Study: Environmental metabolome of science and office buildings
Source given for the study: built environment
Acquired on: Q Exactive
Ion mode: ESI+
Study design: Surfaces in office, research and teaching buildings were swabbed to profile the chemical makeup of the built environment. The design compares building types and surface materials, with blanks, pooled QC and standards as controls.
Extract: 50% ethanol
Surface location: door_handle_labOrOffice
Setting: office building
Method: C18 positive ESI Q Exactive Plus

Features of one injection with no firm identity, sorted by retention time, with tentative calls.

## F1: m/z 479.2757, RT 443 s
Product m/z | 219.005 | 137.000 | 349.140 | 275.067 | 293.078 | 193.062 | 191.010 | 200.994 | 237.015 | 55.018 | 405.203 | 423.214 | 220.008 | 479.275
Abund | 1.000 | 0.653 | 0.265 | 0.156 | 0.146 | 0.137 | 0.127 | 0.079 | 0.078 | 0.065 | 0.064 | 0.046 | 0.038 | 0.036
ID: Candidate ion formulas, none certain: C23H44O8P+ (88% of fragment height). The first would be C23H43O8P as [M+H]+. If C23H44O8P+: assigned ions: 423.214 C19H36O8P+, 405.203 C19H34O7P+, 349.140 C15H26O7P+, 293.078 C11H18O7P+, 237.015 C7H10O7P+, 219.005 C7H8O6P+, 200.994 C7H6O5P+, 193.062 C7H14O4P+, 191.010 C6H8O5P+, 137.000 C3H6O4P+, 55.018 C3H3O+.

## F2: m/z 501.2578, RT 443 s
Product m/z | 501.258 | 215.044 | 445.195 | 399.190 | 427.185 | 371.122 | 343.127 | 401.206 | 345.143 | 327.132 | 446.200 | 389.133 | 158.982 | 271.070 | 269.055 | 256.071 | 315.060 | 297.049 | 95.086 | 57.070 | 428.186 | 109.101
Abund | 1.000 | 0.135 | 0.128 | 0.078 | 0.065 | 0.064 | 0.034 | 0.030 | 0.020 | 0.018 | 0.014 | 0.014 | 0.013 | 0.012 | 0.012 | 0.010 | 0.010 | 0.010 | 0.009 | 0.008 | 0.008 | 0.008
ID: Losses from the precursor: C4H8 to 445.195. Small ions: 109.101 C8H13+, 95.086 C7H11+, 57.070 C4H9+. Candidate ion formulas, none certain: C23H43NaO8P+ (91% of fragment height).

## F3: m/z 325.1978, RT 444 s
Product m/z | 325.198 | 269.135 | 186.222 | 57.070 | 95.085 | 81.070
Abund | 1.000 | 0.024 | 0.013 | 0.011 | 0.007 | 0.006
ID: Ion formula probably C16H30NaO5+. A better scan would help confirm this. Confidence 0.77.
Peaks: 57.070 C4H9+ | 81.070 C6H9+ | 95.085 C7H11+ | 269.135 C12H22NaO5+ | 325.198 precursor
